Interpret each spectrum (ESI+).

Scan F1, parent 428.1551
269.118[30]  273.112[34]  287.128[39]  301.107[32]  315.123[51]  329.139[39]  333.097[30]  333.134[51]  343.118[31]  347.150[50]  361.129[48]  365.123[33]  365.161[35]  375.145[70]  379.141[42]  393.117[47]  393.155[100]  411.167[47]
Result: Ion C19H26NO10+, likely [M+NH4]+ of C19H22O10; structure open. Observed at 283 s.
Peaks: 365.123 = C18H21O8+ (CH5NO2 lost) | 333.134 = C18H21O6+ (CH5NO4 lost) | 333.097 = C17H17O7+ (C2H9NO3 lost) | 315.123 = C18H19O5+ | 301.107 = C17H17O5+ | 287.128 = C17H19O4+ | 273.112 = C16H17O4+ | 269.118 = C17H17O3+

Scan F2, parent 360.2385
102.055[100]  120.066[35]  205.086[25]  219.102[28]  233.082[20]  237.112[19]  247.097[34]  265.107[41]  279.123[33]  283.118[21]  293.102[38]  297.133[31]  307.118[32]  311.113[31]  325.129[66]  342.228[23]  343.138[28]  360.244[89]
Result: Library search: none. Formula: undetermined. Precursor loses H2O to 342.228. By mass alone: 120.066 C4H10NO3+, 102.055 C4H8NO2+. Observed at 283 s.

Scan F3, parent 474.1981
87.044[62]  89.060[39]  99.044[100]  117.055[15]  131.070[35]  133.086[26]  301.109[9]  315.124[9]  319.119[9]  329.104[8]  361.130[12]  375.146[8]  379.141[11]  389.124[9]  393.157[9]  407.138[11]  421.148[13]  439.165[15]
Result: Ion C21H32NO11+, likely [M+NH4]+ of C21H28O11; structure open. A better scan would help confirm this. Observed at 283 s.
Peaks: 389.124 = C20H21O8+ (CH11NO3 lost) | 133.086 = C6H13O3+ | 131.070 = C6H11O3+ | 117.055 = C5H9O3+ | 99.044 = C5H7O2+ | 89.060 = C4H9O2+ | 87.044 = C4H7O2+

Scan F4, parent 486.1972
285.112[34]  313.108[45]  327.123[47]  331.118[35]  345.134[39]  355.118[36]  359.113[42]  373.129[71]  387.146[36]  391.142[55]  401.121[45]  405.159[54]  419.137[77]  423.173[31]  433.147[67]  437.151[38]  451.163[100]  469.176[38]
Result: Ion C22H32NO11+, likely [M+NH4]+ of C22H28O11; structure open. Observed at 288 s.

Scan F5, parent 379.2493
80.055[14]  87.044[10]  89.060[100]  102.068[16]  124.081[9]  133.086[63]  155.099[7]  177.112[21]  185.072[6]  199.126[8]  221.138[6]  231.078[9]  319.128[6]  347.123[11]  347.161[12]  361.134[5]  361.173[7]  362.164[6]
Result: Best ion formula, uncertain: C22H35O5+. Observed at 289 s.
Peaks: 87.044 = C4H7O2+

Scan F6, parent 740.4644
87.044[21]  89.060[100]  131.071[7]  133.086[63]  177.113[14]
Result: Likely HO-PEG16-OH, OCCOCCOCCOCCOCCOCCOCCOCCOCCOCCOCCOCCOCCOCCOCCOCCO (C32H66O17, [M+NH4]+). Class: Organooxygen compounds. Observed at 289 s.
Ranked candidates for C32H66O17 [M+NH4]+: 0.83 HO-PEG16-OH, OCCOCCOCCOCCOCCOCCOCCOCCOCCOCCOCCOCCOCCOCCOCCOCCO | 0.17 something else
Peaks: 177.113 = C8H17O4+ from *CCOCCOCCOCCO | 133.086 = C6H13O3+ from *CCOCCOCCO | 131.071 = C6H11O3+ | 89.060 = C4H9O2+ from *CCOCCO | 87.044 = C4H7O2+

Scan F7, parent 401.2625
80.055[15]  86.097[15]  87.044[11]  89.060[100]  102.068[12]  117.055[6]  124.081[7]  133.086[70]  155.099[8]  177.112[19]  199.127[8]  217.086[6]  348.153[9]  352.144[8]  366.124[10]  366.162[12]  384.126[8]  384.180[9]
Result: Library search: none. Formula: undetermined. By mass alone: 133.086 C6H13O3+, 117.055 C5H9O3+, 89.060 C4H9O2+, 87.044 C4H7O2+, 86.097 C5H12N+. Possible markers: 133.086 (polyethylene glycol unit), 89.060 (polyethylene glycol unit). Observed at 297 s.

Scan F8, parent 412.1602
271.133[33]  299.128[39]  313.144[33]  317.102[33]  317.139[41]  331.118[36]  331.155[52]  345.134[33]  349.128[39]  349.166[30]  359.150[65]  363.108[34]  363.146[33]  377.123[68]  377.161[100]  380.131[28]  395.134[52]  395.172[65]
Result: Ion C19H26NO9+, likely [M+NH4]+ of C19H22O9; structure open. Observed at 298 s.
Peaks: 395.134 = C19H23O9+ (NH3 lost) | 377.123 = C19H21O8+ (H2O + NH3 lost) | 363.108 = C18H19O8+ (CH7NO lost) | 349.128 = C18H21O7+ (CH5NO2 lost) | 331.118 = C18H19O6+ (CH7NO3 lost) | 317.139 = C18H21O5+ (CH5NO4 lost) | 317.102 = C17H17O6+ (C2H9NO3 lost) | 299.128 = C18H19O4+ | 271.133 = C17H19O3+

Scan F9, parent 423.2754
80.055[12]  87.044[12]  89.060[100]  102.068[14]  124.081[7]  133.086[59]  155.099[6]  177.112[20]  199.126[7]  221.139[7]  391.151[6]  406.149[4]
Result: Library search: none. Tentative formulas, best first: C24H39O6+ (score 0.09, explains 58%). By mass alone: 133.086 C6H13O3+, 89.060 C4H9O2+, 87.044 C4H7O2+. Possible markers: 133.086 (polyethylene glycol unit), 89.060 (polyethylene glycol unit). Observed at 300 s.

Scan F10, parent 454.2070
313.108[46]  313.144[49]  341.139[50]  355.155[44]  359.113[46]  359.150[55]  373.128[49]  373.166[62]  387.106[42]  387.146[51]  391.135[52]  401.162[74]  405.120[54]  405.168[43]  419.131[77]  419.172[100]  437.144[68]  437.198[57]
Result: Ion C22H32NO9+, likely [M+NH4]+ of C22H28O9; structure open. Observed at 306 s.

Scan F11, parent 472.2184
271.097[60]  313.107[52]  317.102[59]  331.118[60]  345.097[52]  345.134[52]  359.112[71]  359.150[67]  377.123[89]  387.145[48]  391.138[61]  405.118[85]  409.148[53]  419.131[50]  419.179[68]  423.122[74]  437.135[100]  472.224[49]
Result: The ion is C22H34NO10+. Observed at 309 s.

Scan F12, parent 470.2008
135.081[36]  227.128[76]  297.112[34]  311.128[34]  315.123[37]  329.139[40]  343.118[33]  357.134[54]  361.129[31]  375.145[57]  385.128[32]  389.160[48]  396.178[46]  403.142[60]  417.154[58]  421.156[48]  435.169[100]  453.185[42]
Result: The ion is C22H32NO10+. Observed at 310 s.
Peaks: 417.154 = C22H25O8+ (2 H2O + NH3 lost) | 396.178 = C20H28O8+• | 389.160 = C21H25O7+ (CH7NO3 lost) | 385.128 = C21H21O7+ (CH11NO3 lost) | 375.145 = C20H23O7+ (C2H9NO3 lost) | 361.129 = C19H21O7+ | 357.134 = C20H21O6+ | 343.118 = C19H19O6+ | 329.139 = C19H21O5+ | 311.128 = C19H19O4+ | 227.128 = C12H19O4+ | 135.081 = C9H11O+

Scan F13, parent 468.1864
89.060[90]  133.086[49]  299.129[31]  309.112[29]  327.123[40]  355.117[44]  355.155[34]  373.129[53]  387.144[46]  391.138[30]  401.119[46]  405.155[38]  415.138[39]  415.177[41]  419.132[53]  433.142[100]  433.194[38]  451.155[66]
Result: Ion C22H30NO10+, likely [M+NH4]+ of C22H26O10; structure open. Observed at 314 s.
Peaks: 415.138 = C22H23O8+ (2 H2O + NH3 lost) | 405.155 = C21H25O8+ (CH5NO2 lost) | 391.138 = C20H23O8+ (C2H7NO2 lost) | 387.144 = C21H23O7+ (CH7NO3 lost) | 373.129 = C20H21O7+ (C2H9NO3 lost) | 355.155 = C21H23O5+ | 355.117 = C20H19O6+ | 327.123 = C19H19O5+ | 309.112 = C19H17O4+ | 299.129 = C18H19O4+ | 133.086 = C6H13O3+ | 89.060 = C4H9O2+

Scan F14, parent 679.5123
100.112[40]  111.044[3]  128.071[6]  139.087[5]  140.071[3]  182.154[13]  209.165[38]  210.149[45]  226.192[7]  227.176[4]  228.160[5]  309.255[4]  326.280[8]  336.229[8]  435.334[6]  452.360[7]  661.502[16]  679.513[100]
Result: [M+H]+ of C36H66N6O6; a weak lead is O=C1CCCCC(=O)NCCCCCCNC(=O)CCCCC(=O)NCCCCCCNC(=O)CCCCC(=O)NCCCCCCN1 or something close to it. Class: Lactams. Observed at 315 s.
Ranked candidates for C36H66N6O6 [M+H]+: 0.35 O=C1CCCCC(=O)NCCCCCCNC(=O)CCCCC(=O)NCCCCCCNC(=O)CCCCC(=O)NCCCCCCN1 | 0.65 something else
Peaks: 679.513 = C36H67N6O6+ (precursor) | 661.502 = C36H65N6O5+ (H2O lost) | 452.360 = C24H46N5O3+ | 435.334 = C24H43N4O3+ | 336.229 = C18H30N3O3+ | 326.280 = C18H36N3O2+ | 309.255 = C18H33N2O2+ | 228.160 = C12H22NO3+ | 227.176 = C12H23N2O2+ | 226.192 = C12H24N3O+ | 210.149 = C12H20NO2+ | 209.165 = C12H21N2O+ | 182.154 = C11H20NO+ | 140.071 = C7H10NO2+ | 139.087 = C7H11N2O+ | 128.071 = C6H10NO2+ | 111.044 = C6H7O2+ | 100.112 = C6H14N+

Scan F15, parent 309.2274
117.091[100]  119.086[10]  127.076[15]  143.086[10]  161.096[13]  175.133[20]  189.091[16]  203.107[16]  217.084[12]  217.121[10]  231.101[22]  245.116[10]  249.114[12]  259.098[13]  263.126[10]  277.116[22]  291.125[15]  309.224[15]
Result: The ion is C15H33O6+. A better scan would help confirm this. Observed at 321 s.

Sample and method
Source given for the study: Ocean Environmental Samples
MS platform: Q Exactive
Study design: Ocean environmental samples from a CCE P2107 cruise were analysed by LC-MS on a Q Exactive, with domoic acid and related toxin standards.
Sample: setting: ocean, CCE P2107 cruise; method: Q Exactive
Project: 220420 CCEP2107JA EnvMetabOrbi
Accession: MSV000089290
